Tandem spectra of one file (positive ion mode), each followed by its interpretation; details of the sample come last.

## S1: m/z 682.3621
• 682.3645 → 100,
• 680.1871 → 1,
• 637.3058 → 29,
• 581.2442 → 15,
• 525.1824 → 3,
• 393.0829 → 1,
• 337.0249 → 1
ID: Mass differences fit C2H7N to 637.3058. Candidate ion formulas, none certain: C35H56NO10S+, score 0.46; C31H56NO15+, score 0.11. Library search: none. Retention 2.5 min.

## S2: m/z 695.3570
• 695.3585 → 100 <precursor>,
• 693.1285 → 1,
• 654.3327 → 4 <C33H54NO8P2+ loss of C2H3N>,
• 637.3063 → 15 <C33H51O8P2+ loss of C2H6N2>,
• 581.2432 → 4 <C29H43O8P2+>,
• 580.5350 → 1,
• 525.1842 → 1,
• 100.1128 → 1 <C6H14N+>,
• 59.0638 → 15
ID: Ion formula probably C35H57N2O8P2+. Another ion of the same compound would help confirm this. Retention 2.5 min.

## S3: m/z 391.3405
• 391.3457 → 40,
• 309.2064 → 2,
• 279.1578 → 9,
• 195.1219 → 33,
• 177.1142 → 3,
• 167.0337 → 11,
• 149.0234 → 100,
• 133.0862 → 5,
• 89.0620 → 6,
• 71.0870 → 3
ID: Composition C22H47O5+; not identified further. This scan alone may not settle the call. Retention 2.6 min.

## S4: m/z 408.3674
• 408.3702 → 49 <precursor>,
• 391.3434 → 70 <C22H47O5+ loss of NH3>,
• 195.1231 → 100 <C8H19O5+>,
• 177.1121 → 6,
• 151.0960 → 4 <C6H15O4+>,
• 133.0862 → 20,
• 89.0611 → 17
ID: Tentatively 2-[2-[2-(2-tetradecoxyethoxy)ethoxy]ethoxy]ethanol, CCCCCCCCCCCCCCOCCOCCOCCOCCO or a related isomer (C22H46O5, [M+NH4]+). Class: Organooxygen compounds. Retention 2.6 min.
Possible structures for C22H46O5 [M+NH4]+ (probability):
  0.51 2-[2-[2-(2-tetradecoxyethoxy)ethoxy]ethoxy]ethanol, CCCCCCCCCCCCCCOCCOCCOCCOCCO
  0.49 other

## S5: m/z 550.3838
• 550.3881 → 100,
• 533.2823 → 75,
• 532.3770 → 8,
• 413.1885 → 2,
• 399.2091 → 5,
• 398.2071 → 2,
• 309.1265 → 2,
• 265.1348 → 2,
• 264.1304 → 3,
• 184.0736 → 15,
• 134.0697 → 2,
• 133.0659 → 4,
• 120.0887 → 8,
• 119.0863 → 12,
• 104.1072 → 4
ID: Composition C28H57NO7P+; not identified further. Retention 2.6 min.

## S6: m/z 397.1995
• 397.2028 → 100 <precursor>,
• 263.1306 → 24,
• 256.9650 → 7,
• 216.9571 → 3,
• 207.1060 → 3,
• 199.1076 → 2,
• 156.0911 → 2,
• 135.0881 → 6,
• 135.0799 → 6 <C9H11O+>,
• 133.0659 → 9 <C9H9O+>,
• 129.0579 → 2,
• 119.0853 → 63 <C9H11+>,
• 117.0706 → 4 <C9H9+>,
• 107.0837 → 2,
• 91.0552 → 2,
• 83.0507 → 2,
• 69.0353 → 2
ID: Composition C24H29O5+; not identified further. This scan alone may not settle the call. Retention 2.6 min.

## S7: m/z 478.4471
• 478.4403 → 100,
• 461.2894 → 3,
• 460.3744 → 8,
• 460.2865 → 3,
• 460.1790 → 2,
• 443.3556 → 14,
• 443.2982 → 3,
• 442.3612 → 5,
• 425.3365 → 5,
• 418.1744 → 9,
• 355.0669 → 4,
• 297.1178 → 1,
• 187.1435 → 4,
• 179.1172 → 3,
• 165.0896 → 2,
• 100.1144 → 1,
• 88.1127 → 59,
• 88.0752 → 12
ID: Fragments with one fitting formula: 88.1127 C5H14N+, 88.0752 C4H10NO+. Formula: undetermined. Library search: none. Retention 2.6 min.

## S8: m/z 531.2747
• 531.2740 → 100 <precursor>,
• 411.1802 → 10 <C24H27O6+>,
• 397.2014 → 14 <C24H29O5+>,
• 307.1177 → 6 <C16H19O6+>,
• 263.1281 → 12 <C15H19O4+>,
• 261.1121 → 2,
• 243.1028 → 3 <C15H15O3+>,
• 237.1631 → 1,
• 235.1484 → 4 <C18H19+>,
• 135.0803 → 2,
• 133.0651 → 14 <C9H9O+>,
• 119.0859 → 69 <C9H11+>
ID: Ion formula probably C33H39O6+. Another ion of the same compound would help confirm this. Retention 2.6 min.

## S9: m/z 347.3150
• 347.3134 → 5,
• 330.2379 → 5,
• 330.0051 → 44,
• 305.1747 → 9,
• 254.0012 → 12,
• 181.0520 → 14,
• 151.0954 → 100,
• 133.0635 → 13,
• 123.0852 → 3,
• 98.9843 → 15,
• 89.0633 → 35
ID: Composition C20H43O4+; not identified further. This scan alone may not settle the call. Retention 2.7 min.

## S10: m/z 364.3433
• 364.3432 → 38 <precursor>,
• 347.3163 → 43 <C20H43O4+ loss of NH3>,
• 151.0965 → 100 <C6H15O4+>,
• 133.0859 → 9,
• 89.0613 → 24
ID: Likely 2-[2-(2-tetradecoxyethoxy)ethoxy]ethanol, CCCCCCCCCCCCCCOCCOCCOCCO or a close isomer (C20H42O4, [M+NH4]+). Class: Organooxygen compounds. Retention 2.7 min.
Possible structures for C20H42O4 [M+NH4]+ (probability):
  0.72 2-[2-(2-tetradecoxyethoxy)ethoxy]ethanol, CCCCCCCCCCCCCCOCCOCCOCCO
  0.28 other

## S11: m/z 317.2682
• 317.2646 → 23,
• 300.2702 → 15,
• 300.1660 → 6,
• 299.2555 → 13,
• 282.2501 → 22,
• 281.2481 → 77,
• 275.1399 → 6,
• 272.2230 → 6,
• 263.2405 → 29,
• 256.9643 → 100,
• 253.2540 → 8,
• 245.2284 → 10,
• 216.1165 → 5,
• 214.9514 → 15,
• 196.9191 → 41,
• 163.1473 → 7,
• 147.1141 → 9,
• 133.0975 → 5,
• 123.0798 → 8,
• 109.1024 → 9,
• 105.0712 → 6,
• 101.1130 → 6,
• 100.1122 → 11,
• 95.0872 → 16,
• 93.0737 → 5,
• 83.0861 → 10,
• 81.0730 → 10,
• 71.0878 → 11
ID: Ion formula probably C18H37O4+. Retention 2.7 min.

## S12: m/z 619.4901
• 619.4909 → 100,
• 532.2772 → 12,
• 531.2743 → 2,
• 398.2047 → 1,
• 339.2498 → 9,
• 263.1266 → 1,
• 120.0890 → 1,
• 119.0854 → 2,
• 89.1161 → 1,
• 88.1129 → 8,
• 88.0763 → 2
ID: Ion formula probably C36H68NaO6+. Another ion of the same compound would help confirm this. Retention 2.8 min.

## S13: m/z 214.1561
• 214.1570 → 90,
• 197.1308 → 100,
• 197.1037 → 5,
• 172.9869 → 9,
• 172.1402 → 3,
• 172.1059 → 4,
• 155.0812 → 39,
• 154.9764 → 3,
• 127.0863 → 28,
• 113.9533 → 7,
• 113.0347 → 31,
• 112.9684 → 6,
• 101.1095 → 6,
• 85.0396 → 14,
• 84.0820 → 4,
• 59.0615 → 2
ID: Mass differences fit NH3 to 197.1308. Fragments with one fitting formula: 113.0347 C4H5N2O2+, 85.0396 C3H5N2O+. Formula: undetermined. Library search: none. Retention 2.8 min.

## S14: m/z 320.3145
• 320.3190 → 46 <precursor>,
• 303.2901 → 94 <C18H39O3+ loss of NH3>,
• 237.1725 → 3,
• 200.0616 → 8,
• 158.9951 → 2,
• 107.0705 → 100 <C4H11O3+>,
• 102.1259 → 2,
• 100.1128 → 2,
• 98.9734 → 2,
• 89.0610 → 34,
• 71.0895 → 2,
• 63.0450 → 2,
• 57.0723 → 4
ID: Ion formula probably C18H42NO3+. This scan alone may not settle the call. Retention 2.8 min.
Possible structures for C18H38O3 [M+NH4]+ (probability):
  0.34 2-(2-tetradecoxyethoxy)ethanol, CCCCCCCCCCCCCCOCCOCCO
  0.66 other

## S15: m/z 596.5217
• 596.5248 → 100 <precursor>,
• 579.4971 → 29 <C36H67O5+ loss of NH3>,
• 579.3656 → 2,
• 578.4882 → 11,
• 561.4876 → 91 <C36H65O4+ loss of H2O + NH3>,
• 560.4709 → 3,
• 543.4740 → 26,
• 543.3686 → 13,
• 538.3904 → 6,
• 536.3690 → 3,
• 533.4488 → 4,
• 525.4628 → 7,
• 469.3675 → 2,
• 468.3592 → 4,
• 427.3625 → 3,
• 419.3820 → 2,
• 406.3791 → 3,
• 403.3574 → 53,
• 307.2661 → 2,
• 293.2435 → 2,
• 279.2339 → 6,
• 217.1789 → 4,
• 199.1701 → 3,
• 137.0594 → 10 <C8H9O2+>,
• 100.1121 → 19
ID: Ion formula probably C36H70NO5+. Another ion of the same compound would help confirm this. Retention 2.8 min.

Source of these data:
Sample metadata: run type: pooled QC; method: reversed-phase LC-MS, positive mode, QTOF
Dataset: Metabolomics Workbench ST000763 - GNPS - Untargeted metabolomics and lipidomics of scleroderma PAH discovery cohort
